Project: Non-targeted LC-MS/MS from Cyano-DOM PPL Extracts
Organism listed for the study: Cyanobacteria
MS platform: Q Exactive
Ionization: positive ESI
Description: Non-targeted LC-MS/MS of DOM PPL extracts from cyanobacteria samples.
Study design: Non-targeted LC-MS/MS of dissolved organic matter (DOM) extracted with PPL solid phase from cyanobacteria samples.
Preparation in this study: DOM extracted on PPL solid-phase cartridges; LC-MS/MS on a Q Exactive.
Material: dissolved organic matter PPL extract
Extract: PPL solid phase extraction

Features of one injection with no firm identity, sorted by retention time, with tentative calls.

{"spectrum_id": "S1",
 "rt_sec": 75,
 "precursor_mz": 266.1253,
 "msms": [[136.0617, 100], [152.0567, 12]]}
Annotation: Ion C11H16N5O3+, likely [M+H]+ of C11H15N5O3; structure open. Confidence 0.76.
Ranked candidates for C11H15N5O3 [M+H]+: 0.28 aristeromycin, Nc1ncnc2c1ncn2C1CC(CO)C(O)C1O; 0.04 Nc1ncnc2c1ncn2C1OC(CO)CC1CO; 0.03 Nc1ncnc2c1ncn2C1CC(CO)C(CO)O1; 0.65 none of these
Peak formulas, by exact mass: 152.0567: C5H6N5O+; 136.0617: C5H6N5+

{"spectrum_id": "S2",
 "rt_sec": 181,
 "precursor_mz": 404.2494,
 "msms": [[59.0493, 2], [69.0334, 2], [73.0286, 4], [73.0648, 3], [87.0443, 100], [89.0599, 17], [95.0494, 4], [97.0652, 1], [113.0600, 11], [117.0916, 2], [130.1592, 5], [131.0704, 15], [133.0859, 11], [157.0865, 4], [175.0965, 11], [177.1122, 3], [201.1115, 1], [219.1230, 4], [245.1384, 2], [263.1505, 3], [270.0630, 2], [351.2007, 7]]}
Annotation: Best ion formula, uncertain: C16H38NO10+. This ion alone may not settle the call. Confidence 0.56.
Peak formulas, by exact mass: 351.2007: C16H31O8+ loss of 2 H2O + NH3; 175.0965: C8H15O4+; 131.0704: C6H11O3+; 130.1592: C8H20N+; 113.0600: C6H9O2+; 89.0599: C4H9O2+; 87.0443: C4H7O2+; 73.0286: C3H5O2+

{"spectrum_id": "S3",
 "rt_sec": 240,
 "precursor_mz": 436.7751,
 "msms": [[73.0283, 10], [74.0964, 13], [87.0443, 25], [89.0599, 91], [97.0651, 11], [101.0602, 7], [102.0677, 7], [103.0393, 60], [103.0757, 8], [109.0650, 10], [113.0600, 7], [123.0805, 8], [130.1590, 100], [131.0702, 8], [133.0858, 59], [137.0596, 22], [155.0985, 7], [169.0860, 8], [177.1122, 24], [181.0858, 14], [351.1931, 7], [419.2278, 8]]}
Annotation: Fragments with one fitting formula: 130.1590 C8H20N+, 123.0805 C8H11O+, 113.0600 C6H9O2+, 109.0650 C7H9O+, 103.0757 C5H11O2+, 103.0393 C4H7O3+, 101.0602 C5H9O2+, 97.0651 C6H9O+, 89.0599 C4H9O2+, 87.0443 C4H7O2+, 74.0964 C4H12N+, 73.0283 C3H5O2+. Often a marker: 89.0599 (polyethylene glycol unit); isomers are possible.

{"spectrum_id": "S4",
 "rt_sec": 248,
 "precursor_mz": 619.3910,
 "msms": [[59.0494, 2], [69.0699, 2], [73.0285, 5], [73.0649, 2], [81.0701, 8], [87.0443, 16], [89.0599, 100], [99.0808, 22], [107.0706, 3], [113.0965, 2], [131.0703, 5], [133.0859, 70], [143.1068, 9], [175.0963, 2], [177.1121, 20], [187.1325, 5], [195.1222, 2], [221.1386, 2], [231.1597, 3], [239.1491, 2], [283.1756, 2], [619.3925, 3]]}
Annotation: Best ion formula, uncertain: C28H59O14+. Confidence 0.65.
Peak formulas, by exact mass: 619.3925: C28H59O14+ precursor; 187.1325: C10H19O3+; 177.1121: C8H17O4+; 143.1068: C8H15O2+; 131.0703: C6H11O3+; 99.0808: C6H11O+; 89.0599: C4H9O2+; 87.0443: C4H7O2+; 81.0701: C6H9+; 73.0285: C3H5O2+

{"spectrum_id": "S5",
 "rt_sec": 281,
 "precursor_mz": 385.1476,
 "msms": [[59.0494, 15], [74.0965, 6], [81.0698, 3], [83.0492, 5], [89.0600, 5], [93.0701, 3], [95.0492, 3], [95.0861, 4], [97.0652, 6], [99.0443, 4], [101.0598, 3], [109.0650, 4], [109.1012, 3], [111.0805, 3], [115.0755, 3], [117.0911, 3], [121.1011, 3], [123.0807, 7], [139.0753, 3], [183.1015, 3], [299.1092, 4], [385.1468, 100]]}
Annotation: [M+Na]+ of C16H26O9; best candidate, uncertain: CC(O)CC(=O)OC(C)CC(=O)OC(C)CC(=O)OC(C)CC(=O)O. This ion alone may not settle the call. Confidence 0.50.
Peak formulas, by exact mass: 385.1468: C16H26NaO9+ precursor; 299.1092: C12H20NaO7+ loss of C4H6O2; 183.1015: C10H15O3+; 139.0753: C8H11O2+; 123.0807: C8H11O+; 121.1011: C9H13+; 117.0911: C6H13O2+; 115.0755: C6H11O2+; 111.0805: C7H11O+; 109.1012: C8H13+; 109.0650: C7H9O+; 101.0598: C5H9O2+; 99.0443: C5H7O2+; 97.0652: C6H9O+; 95.0861: C7H11+; 95.0492: C6H7O+; 93.0701: C7H9+; 89.0600: C4H9O2+; 83.0492: C5H7O+; 81.0698: C6H9+; 59.0494: C3H7O+

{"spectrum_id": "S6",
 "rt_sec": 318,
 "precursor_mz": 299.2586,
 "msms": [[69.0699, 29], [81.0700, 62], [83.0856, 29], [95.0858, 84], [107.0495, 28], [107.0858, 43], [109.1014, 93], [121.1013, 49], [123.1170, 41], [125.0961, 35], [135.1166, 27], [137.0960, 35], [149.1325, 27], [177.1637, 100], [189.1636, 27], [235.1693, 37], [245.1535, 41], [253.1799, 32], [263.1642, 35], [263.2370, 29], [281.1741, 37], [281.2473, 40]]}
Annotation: Composition C18H35O3+; not identified further. Confidence 0.99.
Peak formulas, by exact mass: 281.2473: C18H33O2+ loss of H2O; 263.2370: C18H31O+ loss of 2 H2O; 149.1325: C11H17+; 137.0960: C9H13O+; 135.1166: C10H15+; 125.0961: C8H13O+; 123.1170: C9H15+; 121.1013: C9H13+; 109.1014: C8H13+; 107.0858: C8H11+; 107.0495: C7H7O+; 95.0858: C7H11+; 83.0856: C6H11+; 81.0700: C6H9+; 69.0699: C5H9+

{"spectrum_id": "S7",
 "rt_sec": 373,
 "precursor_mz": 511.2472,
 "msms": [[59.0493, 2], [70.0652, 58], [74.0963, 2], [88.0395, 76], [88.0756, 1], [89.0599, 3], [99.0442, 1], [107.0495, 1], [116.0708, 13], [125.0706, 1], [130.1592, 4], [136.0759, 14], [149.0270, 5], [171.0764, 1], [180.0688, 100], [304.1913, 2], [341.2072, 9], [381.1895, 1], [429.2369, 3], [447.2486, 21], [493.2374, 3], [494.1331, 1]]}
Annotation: Tentative formulas, best first: C25H39N2O7S+ 0.56; C28H35N2O7+ 0.18. Top candidate: [M+H]+ of C25H38N2O7S. Assuming C25H39N2O7S+: peaks explained: 447.2486 C24H35N2O6+, 341.2072 C17H29N2O5+, 180.0688 C6H14NO3S+, 149.0270 C5H9O3S+, 136.0759 C8H10NO+, 116.0708 C5H10NO2+, 88.0395 C3H6NO2+, 70.0652 C4H8N+.

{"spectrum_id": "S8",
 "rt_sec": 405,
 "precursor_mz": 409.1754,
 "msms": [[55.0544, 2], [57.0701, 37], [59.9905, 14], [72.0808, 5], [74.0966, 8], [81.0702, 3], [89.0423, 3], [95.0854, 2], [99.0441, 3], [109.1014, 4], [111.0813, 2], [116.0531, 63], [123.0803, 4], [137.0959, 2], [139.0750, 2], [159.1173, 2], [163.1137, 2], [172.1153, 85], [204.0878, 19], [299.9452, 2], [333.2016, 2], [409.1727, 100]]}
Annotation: Best ion formula, uncertain: C21H26N2NaO5+. This ion alone may not settle the call. Some main peaks are unassigned, so the spectrum may be mixed.

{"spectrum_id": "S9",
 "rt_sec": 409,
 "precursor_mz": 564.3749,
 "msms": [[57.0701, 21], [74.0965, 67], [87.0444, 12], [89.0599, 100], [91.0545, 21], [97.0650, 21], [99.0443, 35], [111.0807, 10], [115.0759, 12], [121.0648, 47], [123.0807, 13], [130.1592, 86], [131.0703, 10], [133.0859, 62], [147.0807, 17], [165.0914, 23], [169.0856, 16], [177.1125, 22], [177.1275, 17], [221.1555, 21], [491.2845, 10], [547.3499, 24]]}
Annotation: Best ion formula, uncertain: C28H54NO10+. Confidence 0.84.
Peak formulas, by exact mass: 547.3499: C28H51O10+ loss of NH3; 491.2845: C24H43O10+ loss of C4H11N; 177.1275: C12H17O+; 177.1125: C8H17O4+; 169.0856: C9H13O3+; 165.0914: C10H13O2+; 147.0807: C10H11O+; 131.0703: C6H11O3+; 123.0807: C8H11O+; 121.0648: C8H9O+; 115.0759: C6H11O2+; 111.0807: C7H11O+; 99.0443: C5H7O2+; 97.0650: C6H9O+; 91.0545: C7H7+; 89.0599: C4H9O2+; 87.0444: C4H7O2+; 57.0701: C4H9+

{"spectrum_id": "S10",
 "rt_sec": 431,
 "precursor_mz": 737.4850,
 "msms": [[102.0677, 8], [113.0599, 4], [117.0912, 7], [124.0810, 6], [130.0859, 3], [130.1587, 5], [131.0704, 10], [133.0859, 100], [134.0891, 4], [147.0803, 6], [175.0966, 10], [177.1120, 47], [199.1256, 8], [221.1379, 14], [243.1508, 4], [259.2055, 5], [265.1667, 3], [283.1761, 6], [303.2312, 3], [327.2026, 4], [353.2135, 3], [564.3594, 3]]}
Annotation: Fragments with one fitting formula: 131.0704 C6H11O3+, 117.0912 C6H13O2+.

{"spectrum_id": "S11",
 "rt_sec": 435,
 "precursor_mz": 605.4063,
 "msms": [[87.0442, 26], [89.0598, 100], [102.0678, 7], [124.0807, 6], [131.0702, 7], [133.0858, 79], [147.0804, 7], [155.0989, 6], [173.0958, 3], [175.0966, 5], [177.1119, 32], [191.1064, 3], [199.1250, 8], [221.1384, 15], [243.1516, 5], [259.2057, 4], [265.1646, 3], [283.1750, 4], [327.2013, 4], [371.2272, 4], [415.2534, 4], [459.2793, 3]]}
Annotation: Fragments with one fitting formula: 89.0598 C4H9O2+, 87.0442 C4H7O2+. Often a marker: 89.0598 (polyethylene glycol unit); isomers are possible.

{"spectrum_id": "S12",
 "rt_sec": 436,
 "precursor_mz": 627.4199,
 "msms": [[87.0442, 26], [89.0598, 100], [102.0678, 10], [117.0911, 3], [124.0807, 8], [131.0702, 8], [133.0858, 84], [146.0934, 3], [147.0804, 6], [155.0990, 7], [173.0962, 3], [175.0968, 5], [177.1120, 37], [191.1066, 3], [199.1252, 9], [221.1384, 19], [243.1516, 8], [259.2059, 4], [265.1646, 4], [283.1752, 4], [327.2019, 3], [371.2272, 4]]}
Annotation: Fragments with one fitting formula: 89.0598 C4H9O2+, 87.0442 C4H7O2+. Often a marker: 89.0598 (polyethylene glycol unit); isomers are possible.

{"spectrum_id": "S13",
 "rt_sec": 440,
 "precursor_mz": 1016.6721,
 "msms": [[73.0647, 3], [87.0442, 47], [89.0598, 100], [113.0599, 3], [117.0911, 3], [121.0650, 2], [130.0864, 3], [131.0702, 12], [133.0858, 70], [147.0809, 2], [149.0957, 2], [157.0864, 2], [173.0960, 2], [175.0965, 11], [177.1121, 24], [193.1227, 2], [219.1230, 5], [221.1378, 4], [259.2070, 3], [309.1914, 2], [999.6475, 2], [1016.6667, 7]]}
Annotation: Ion C50H98NO19+, likely [M+NH4]+ of C50H94O19; structure open. Confidence 0.89.
Ranked candidates for C50H94O19 [M+NH4]+: 0.48 CC(C)(C)CC(C)(C)c1ccc(OCCOCCOCCOCCOCCOCCOCCOCCOCCOCCOCCOCCOCCOCCOCCOCCOCCOCCO)cc1; 0.21 CCCCCCCCc1ccc(OCCOCCOCCOCCOCCOCCOCCOCCOCCOCCOCCOCCOCCOCCOCCOCCOCCOCCO)cc1; 0.31 none of these
Peak formulas, by exact mass: 1016.6667: C50H98NO19+ precursor; 221.1378: C10H21O5+; 219.1230: C10H19O5+; 177.1121: C8H17O4+; 175.0965: C8H15O4+; 131.0702: C6H11O3+; 89.0598: C4H9O2+; 87.0442: C4H7O2+

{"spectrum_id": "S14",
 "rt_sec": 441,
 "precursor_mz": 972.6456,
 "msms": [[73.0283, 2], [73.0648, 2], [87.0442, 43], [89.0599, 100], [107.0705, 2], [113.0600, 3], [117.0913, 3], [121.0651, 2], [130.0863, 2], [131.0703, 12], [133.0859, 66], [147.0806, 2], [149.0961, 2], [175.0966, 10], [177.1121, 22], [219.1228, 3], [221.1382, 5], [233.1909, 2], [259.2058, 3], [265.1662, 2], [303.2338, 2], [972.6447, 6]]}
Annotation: Best ion formula, uncertain: C48H94NO18+. Confidence 0.51.
Peak formulas, by exact mass: 972.6447: C48H94NO18+ precursor; 221.1382: C10H21O5+; 177.1121: C8H17O4+; 175.0966: C8H15O4+; 131.0703: C6H11O3+; 89.0599: C4H9O2+; 87.0442: C4H7O2+

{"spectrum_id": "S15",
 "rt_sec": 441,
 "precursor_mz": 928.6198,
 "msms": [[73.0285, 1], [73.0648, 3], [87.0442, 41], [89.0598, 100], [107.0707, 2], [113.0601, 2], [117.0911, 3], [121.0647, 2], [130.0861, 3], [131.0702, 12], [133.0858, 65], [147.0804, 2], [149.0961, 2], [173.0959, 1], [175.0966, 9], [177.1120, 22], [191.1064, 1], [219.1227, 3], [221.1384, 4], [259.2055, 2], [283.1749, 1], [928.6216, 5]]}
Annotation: Ion C46H90NO17+, likely [M+NH4]+ of C46H86O17; structure open. Confidence 0.72.
Ranked candidates for C46H86O17 [M+NH4]+: 0.41 CC(C)(C)CC(C)(C)c1ccc(OCCOCCOCCOCCOCCOCCOCCOCCOCCOCCOCCOCCOCCOCCOCCOCCO)cc1; 0.06 CCCCCCCCc1ccc(OCCOCCOCCOCCOCCOCCOCCOCCOCCOCCOCCOCCOCCOCCOCCOCCO)cc1; 0.53 none of these
Peak formulas, by exact mass: 928.6216: C46H90NO17+ precursor; 177.1120: C8H17O4+; 175.0966: C8H15O4+; 131.0702: C6H11O3+; 89.0598: C4H9O2+; 87.0442: C4H7O2+

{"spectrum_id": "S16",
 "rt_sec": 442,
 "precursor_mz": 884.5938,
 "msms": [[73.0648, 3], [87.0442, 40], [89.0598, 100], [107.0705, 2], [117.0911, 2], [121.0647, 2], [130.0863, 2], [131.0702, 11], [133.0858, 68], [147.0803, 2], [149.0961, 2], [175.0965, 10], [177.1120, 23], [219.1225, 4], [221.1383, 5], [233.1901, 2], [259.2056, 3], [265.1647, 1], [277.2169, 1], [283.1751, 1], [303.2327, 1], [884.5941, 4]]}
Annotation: Best ion formula, uncertain: C44H86NO16+. Confidence 0.55.
Ranked candidates for C44H82O16 [M+NH4]+: 0.43 CC(C)(C)CC(C)(C)c1ccc(OCCOCCOCCOCCOCCOCCOCCOCCOCCOCCOCCOCCOCCOCCOCCO)cc1; 0.57 none of these
Peak formulas, by exact mass: 884.5941: C44H86NO16+ precursor; 221.1383: C10H21O5+; 177.1120: C8H17O4+; 175.0965: C8H15O4+; 131.0702: C6H11O3+; 89.0598: C4H9O2+; 87.0442: C4H7O2+

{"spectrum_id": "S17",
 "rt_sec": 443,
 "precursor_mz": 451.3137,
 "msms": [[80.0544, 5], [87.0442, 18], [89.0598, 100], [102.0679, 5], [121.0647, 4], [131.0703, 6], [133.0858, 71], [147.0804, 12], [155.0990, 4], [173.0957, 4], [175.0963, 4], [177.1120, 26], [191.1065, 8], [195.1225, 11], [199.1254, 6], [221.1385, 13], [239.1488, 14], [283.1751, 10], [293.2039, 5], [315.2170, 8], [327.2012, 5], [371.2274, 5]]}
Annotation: Fragments with one fitting formula: 131.0703 C6H11O3+, 89.0598 C4H9O2+, 87.0442 C4H7O2+. Often a marker: 89.0598 (polyethylene glycol unit); isomers are possible. Tentative formulas, best first: C20H43N4O7+ 0.10.

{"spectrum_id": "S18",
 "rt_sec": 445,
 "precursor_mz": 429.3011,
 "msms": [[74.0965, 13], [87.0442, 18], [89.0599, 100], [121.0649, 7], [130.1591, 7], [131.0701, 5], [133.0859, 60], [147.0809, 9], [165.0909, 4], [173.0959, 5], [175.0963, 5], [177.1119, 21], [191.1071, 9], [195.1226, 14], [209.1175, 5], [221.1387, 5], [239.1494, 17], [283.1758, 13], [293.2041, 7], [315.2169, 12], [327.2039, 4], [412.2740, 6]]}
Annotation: Fragments with one fitting formula: 130.1591 C8H20N+, 121.0649 C8H9O+, 89.0599 C4H9O2+, 87.0442 C4H7O2+, 74.0965 C4H12N+. Often a marker: 89.0599 (polyethylene glycol unit); isomers are possible.

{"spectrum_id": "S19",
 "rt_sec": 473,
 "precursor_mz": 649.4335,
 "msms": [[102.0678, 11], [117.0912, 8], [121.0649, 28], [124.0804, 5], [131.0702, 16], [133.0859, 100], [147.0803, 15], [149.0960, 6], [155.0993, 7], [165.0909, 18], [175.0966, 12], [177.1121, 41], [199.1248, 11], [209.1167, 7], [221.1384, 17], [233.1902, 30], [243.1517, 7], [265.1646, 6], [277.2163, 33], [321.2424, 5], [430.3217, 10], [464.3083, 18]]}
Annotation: Fragments with one fitting formula: 121.0649 C8H9O+, 117.0912 C6H13O2+.

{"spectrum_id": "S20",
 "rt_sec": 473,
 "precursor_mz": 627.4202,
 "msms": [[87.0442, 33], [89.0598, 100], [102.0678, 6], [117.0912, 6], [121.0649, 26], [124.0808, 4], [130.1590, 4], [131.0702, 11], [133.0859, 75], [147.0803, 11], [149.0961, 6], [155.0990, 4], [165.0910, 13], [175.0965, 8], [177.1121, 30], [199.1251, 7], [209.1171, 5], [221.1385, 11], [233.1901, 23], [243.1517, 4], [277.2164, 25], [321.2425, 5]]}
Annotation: Fragments with one fitting formula: 149.0961 C10H13O+, 121.0649 C8H9O+, 117.0912 C6H13O2+, 89.0598 C4H9O2+, 87.0442 C4H7O2+. Often a marker: 89.0598 (polyethylene glycol unit); isomers are possible.

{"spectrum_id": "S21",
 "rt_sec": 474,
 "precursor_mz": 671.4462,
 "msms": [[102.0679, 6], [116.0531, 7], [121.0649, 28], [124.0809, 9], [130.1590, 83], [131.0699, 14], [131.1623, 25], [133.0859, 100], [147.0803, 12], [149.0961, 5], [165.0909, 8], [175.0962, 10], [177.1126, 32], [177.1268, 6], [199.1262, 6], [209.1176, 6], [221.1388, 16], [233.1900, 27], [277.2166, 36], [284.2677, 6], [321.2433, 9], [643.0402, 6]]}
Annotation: Fragments with one fitting formula: 149.0961 C10H13O+, 130.1590 C8H20N+, 121.0649 C8H9O+. Tentative formulas, best first: C39H63N2O5S+ 0.14.

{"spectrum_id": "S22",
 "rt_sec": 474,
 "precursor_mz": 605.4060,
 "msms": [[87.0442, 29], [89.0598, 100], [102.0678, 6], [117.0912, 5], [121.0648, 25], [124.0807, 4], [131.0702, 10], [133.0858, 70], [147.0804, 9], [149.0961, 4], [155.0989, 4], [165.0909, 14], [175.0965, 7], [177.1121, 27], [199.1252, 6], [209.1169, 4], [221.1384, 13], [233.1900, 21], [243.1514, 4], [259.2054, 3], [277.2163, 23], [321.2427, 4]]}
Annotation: Tentative formulas, best first: C35H57O8+ 0.82. Top candidate: [M+H]+ of C35H56O8. Assuming C35H57O8+: fragment formulas: 277.2163 C18H29O2+, 233.1900 C16H25O+, 175.0965 C8H15O4+, 165.0909 C10H13O2+, 147.0804 C10H11O+, 131.0702 C6H11O3+, 121.0648 C8H9O+, 117.0912 C6H13O2+, 87.0442 C4H7O2+.
